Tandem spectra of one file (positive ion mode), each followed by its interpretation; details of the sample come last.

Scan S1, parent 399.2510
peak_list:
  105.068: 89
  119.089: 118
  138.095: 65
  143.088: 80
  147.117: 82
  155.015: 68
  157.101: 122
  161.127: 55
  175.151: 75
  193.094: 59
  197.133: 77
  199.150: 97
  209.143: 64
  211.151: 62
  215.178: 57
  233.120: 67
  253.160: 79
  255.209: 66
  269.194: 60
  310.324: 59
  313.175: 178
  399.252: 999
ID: Best ion formula, uncertain: C23H36NaO4+. This scan alone may not settle the call. tR 431 s.

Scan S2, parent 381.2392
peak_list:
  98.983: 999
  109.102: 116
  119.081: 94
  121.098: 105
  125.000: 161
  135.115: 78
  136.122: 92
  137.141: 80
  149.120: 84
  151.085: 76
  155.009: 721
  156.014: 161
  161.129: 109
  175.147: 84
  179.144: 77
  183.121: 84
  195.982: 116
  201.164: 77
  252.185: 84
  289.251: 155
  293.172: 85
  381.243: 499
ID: Best ion formula, uncertain: C18H38O6P+. tR 435 s.

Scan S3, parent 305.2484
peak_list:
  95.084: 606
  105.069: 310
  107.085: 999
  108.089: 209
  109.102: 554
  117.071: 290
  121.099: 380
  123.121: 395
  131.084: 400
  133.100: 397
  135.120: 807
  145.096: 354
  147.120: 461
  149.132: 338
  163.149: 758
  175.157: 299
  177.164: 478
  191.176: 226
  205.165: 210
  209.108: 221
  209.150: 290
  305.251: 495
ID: Ion formula C20H33O2+; adduct and structure open. Much of the strong signal is not assigned to this ion. tR 437 s.

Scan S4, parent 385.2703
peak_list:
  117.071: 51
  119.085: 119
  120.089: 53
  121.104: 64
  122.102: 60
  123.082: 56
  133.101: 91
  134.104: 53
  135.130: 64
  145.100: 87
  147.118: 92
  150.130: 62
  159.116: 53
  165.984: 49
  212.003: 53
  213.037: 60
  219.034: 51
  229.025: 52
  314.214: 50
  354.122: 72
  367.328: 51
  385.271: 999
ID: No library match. No confident formula. Small ions: 147.118 C11H15+, 133.101 C10H13+, 117.071 C9H9+. tR 438 s.

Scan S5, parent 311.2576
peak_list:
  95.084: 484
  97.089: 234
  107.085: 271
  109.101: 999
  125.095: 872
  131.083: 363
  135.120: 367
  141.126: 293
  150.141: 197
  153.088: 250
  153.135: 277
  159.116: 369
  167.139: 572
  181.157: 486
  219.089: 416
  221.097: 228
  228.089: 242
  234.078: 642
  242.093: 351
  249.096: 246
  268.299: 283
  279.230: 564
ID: Ion formula C19H35O3+; adduct and structure open. Much of the strong signal is not assigned to this ion. tR 441 s.

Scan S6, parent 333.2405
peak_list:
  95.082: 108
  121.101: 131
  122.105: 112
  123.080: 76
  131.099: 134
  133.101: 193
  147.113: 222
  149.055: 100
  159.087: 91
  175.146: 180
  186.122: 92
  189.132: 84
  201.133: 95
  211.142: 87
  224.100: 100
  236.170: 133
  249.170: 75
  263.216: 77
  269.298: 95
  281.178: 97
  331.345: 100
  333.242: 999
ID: Best ion formula, uncertain: C21H33O3+. This scan alone may not settle the call. tR 442 s.

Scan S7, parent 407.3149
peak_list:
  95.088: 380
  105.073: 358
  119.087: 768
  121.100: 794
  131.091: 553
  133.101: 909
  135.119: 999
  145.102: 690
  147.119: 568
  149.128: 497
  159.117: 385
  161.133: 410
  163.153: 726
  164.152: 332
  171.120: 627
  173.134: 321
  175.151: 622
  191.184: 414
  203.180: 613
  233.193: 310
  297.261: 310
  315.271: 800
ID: Ion formula C25H43O4+; adduct and structure open. Much of the strong signal is not assigned to this ion. tR 443 s.

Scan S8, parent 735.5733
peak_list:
  155.008: 28
  237.147: 25
  241.163: 20
  248.173: 27
  289.182: 38
  375.244: 36
  376.227: 28
  377.264: 33
  378.301: 27
  379.281: 999  # C21H40NaO4+
  380.285: 230
  380.331: 21
  381.279: 44
  383.255: 271
  384.249: 28
  385.249: 22
  402.254: 22
  733.460: 39
ID: Best ion formula, uncertain: C42H80NaO8+. tR 449 s.

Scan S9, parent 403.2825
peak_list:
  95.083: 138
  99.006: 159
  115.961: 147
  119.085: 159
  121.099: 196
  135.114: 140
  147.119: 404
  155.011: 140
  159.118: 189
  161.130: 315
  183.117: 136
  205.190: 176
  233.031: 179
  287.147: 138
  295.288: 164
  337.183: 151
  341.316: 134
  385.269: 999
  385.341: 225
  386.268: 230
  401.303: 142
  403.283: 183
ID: Best ion formula, uncertain: C25H39O4+. Much of the strong signal is not assigned to this ion. tR 451 s.

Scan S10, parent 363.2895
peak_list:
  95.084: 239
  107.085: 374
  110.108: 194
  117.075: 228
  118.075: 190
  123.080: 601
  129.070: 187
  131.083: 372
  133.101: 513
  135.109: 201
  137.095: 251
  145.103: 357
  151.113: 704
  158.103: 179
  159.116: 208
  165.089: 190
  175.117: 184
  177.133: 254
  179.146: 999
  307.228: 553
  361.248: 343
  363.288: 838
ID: Best ion formula, uncertain: C23H39O3+. Much of the strong signal is not assigned to this ion. tR 454 s.

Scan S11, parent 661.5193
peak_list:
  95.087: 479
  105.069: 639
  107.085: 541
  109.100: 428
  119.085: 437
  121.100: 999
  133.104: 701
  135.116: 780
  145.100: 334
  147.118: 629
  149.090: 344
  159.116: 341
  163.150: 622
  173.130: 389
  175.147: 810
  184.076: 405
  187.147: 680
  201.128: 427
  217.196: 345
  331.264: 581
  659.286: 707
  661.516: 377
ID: The ion at 331.264 would be the monomer if this is a proton-bound dimer. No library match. No confident formula. Small ions: 147.118 C11H15+, 95.087 C7H11+. tR 455 s.

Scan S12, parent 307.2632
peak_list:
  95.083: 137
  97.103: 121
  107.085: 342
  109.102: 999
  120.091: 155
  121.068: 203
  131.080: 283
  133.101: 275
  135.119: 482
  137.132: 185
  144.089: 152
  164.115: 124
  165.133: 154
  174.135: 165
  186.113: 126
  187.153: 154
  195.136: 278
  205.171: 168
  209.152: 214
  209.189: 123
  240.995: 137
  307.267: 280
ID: Ion formula C20H35O2+; adduct and structure open. Much of the strong signal is not assigned to this ion. tR 457 s.

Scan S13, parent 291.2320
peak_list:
  95.087: 404  # C7H11+
  105.069: 717  # C8H9+
  107.086: 687  # C8H11+
  109.101: 245  # C8H13+
  119.086: 557  # C9H11+
  121.102: 602  # C9H13+
  131.083: 334
  133.102: 247  # C10H13+
  135.079: 172
  135.117: 999  # C10H15+
  145.101: 175  # C11H13+
  147.118: 715  # C11H15+
  149.131: 277
  161.133: 510  # C12H17+
  163.150: 284
  171.116: 232
  175.114: 255
  175.150: 380  # C13H19+
  189.131: 283
  217.196: 196  # C16H25+ loss of C3H6O2
  241.193: 298
  291.233: 267  # precursor
ID: Best ion formula, uncertain: C19H31O2+. tR 458 s.

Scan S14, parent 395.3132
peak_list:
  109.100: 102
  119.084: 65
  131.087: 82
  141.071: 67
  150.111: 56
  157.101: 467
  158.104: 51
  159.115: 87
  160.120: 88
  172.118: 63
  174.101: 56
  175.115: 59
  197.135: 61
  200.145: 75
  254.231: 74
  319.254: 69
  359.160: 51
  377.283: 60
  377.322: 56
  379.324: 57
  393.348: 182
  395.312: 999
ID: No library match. No confident formula. Small ions: 172.118 C6H14N5O+, 150.111 C6H16NO3+, 141.071 C11H9+. tR 458 s.

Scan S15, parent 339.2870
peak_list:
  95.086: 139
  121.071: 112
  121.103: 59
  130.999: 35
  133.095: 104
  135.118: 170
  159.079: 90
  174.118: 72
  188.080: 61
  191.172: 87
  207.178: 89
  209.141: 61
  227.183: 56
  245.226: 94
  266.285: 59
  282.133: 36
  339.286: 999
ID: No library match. No confident formula. Small ions: 135.118 C10H15+, 121.103 C9H13+, 95.086 C7H11+. tR 460 s.

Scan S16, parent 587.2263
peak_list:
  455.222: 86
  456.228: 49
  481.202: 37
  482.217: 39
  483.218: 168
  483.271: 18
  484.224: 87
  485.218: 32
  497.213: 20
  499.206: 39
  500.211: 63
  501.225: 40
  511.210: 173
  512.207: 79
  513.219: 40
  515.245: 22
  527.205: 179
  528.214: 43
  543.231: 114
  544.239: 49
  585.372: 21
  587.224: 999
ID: Best ion formula, uncertain: C35H31N4O5+. This scan alone may not settle the call. tR 462 s.

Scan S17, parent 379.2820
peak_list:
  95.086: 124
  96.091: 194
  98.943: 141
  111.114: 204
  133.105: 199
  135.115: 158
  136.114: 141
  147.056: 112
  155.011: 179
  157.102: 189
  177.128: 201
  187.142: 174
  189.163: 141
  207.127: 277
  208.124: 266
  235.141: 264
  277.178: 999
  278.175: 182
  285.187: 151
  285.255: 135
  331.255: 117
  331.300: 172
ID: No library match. No confident formula. Small ions: 157.102 C12H13+, 95.086 C7H11+. tR 465 s.

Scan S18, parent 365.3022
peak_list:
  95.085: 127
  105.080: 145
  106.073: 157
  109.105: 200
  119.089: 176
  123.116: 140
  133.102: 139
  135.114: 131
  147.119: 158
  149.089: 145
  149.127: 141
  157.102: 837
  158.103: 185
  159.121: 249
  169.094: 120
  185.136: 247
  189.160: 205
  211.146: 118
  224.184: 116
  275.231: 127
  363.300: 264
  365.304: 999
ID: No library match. No confident formula. Small ions: 157.102 C12H13+, 133.102 C10H13+, 95.085 C7H11+. tR 468 s.

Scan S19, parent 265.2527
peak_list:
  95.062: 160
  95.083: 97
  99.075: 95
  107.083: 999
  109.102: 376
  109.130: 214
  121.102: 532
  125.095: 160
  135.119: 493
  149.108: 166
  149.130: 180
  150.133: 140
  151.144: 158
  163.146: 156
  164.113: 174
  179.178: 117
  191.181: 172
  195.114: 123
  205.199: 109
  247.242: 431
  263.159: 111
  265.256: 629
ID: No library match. No confident formula. Neutral losses: H2O to 247.242. Small ions: 121.102 C9H13+, 109.102 C8H13+. tR 469 s.

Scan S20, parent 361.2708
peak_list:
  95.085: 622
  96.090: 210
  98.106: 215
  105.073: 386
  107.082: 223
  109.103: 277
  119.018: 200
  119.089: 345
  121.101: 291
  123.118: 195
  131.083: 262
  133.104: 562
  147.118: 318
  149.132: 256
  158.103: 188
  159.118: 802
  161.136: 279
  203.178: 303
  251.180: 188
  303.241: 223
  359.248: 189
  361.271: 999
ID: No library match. No confident formula. Small ions: 159.118 C12H15+, 123.118 C9H15+, 121.101 C9H13+. tR 474 s.

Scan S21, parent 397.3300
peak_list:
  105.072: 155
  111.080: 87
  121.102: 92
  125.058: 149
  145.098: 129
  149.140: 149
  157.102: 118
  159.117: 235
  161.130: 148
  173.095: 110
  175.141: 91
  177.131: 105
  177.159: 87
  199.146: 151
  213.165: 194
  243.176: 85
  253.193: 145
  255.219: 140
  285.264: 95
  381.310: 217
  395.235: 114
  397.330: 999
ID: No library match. No confident formula. Small ions: 159.117 C12H15+, 157.102 C12H13+, 149.140 C5H17N4O+, 121.102 C9H13+. tR 475 s.

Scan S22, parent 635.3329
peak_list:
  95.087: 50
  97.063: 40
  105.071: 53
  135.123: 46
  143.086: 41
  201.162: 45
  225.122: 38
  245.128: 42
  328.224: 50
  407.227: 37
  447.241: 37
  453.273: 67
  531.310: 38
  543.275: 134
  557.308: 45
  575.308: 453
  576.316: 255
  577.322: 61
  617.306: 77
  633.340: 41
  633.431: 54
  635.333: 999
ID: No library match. No confident formula. Small ions: 143.086 C11H11+, 95.087 C7H11+. tR 477 s.

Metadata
Organism: Oculina patagonica
Instrument: maXis
Setting: 20 °C
Material: coral tissue
Treatment: uninfected control
Method: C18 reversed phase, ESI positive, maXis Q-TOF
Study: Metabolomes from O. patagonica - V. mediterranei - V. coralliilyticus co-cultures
